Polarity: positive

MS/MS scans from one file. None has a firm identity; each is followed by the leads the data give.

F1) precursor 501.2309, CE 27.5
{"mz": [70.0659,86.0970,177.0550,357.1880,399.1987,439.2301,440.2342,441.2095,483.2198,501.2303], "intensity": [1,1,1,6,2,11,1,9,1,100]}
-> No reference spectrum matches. No confident formula. Mass differences fit C2H4O2 to 441.2095. Low-mass fragments fit 86.0970 C5H12N+.

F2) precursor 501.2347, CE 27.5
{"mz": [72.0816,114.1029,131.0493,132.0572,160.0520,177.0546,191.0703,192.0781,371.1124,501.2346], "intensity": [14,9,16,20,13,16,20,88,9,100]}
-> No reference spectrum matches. Candidate ion formulas, none certain: C25H33N4O7+ (score 0.47, explains 90%). Low-mass fragments fit 114.1029 C5H12N3+.

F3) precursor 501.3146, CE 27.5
{"mz": [60.0565,70.0659,72.0815,86.0971,112.0873,157.1084,183.1493,225.1710,484.2877,501.3144], "intensity": [8,92,17,15,41,10,12,42,29,100], "label": ["","C4H8N+","C4H10N+","C5H12N+","C5H10N3+","C6H13N4O+","C10H19N2O+","C11H21N4O+","C21H38N7O6+","C21H41N8O6+ (precursor)"]}
-> Ion formula probably C21H41N8O6+. Estimated probability 0.85.

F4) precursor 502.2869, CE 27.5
{"mz": [70.0659,72.0816,84.0450,84.0814,86.0970,102.0553,129.1024,197.1285,215.1391,353.2181], "intensity": [30,100,35,22,99,20,61,38,37,20], "label": ["C4H8N+","C4H10N+","C4H6NO+","C5H10N+","C5H12N+","C4H8NO2+","C6H13N2O+","C10H17N2O2+","C10H19N2O3+",""]}
-> Ion formula probably C22H40N5O8+. This spectrum alone may not be enough to confirm it. Estimated probability 0.58.

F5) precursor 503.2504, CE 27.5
{"mz": [70.0660,72.0817,86.0971,117.0338,131.1293,137.0597,145.0284,177.0547,485.2395,503.2519], "intensity": [16,20,46,25,23,49,83,78,39,100], "label": ["C4H8N+","C4H10N+","C5H12N+","C8H5O+","C5H15N4+","C8H9O2+","C9H5O2+","C10H9O3+","C25H33N4O6+","C25H35N4O7+ (precursor)"]}
-> Ion formula probably C25H35N4O7+. Estimated probability 0.59.

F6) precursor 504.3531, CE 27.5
{"mz": [67.0551,69.0343,72.0815,81.0706,85.0290,95.0861,306.2787,324.2895,342.3002,504.3529], "intensity": [5,4,100,5,6,3,4,12,40,72], "label": ["C5H7+","C4H5O+","C4H10N+","C6H9+","C4H5O2+","","","C20H38NO2+","C20H40NO3+","C26H50NO8+ (precursor)"]}
-> Ion formula probably C26H50NO8+. Estimated probability 0.51.

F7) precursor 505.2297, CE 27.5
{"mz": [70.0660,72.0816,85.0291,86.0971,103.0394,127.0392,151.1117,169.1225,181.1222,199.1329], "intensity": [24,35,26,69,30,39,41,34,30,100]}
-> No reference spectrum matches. Candidate ion formulas, none certain: C24H33N4O8+ (score 0.11, explains 85%). Low-mass fragments fit 169.1225 C10H17O2+, 151.1117 C10H15O+, 127.0392 C6H7O3+, 103.0394 C4H7O3+, 86.0971 C5H12N+, 85.0291 C4H5O2+.

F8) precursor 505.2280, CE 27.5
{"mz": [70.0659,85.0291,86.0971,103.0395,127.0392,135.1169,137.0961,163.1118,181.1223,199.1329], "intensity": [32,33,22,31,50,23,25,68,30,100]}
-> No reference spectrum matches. No confident formula. Mass differences fit C12H20O10 to 181.1223. Low-mass fragments fit 163.1118 C11H15O+, 137.0961 C9H13O+, 135.1169 C10H15+, 127.0392 C6H7O3+, 103.0395 C4H7O3+, 86.0971 C5H12N+, 85.0291 C4H5O2+.
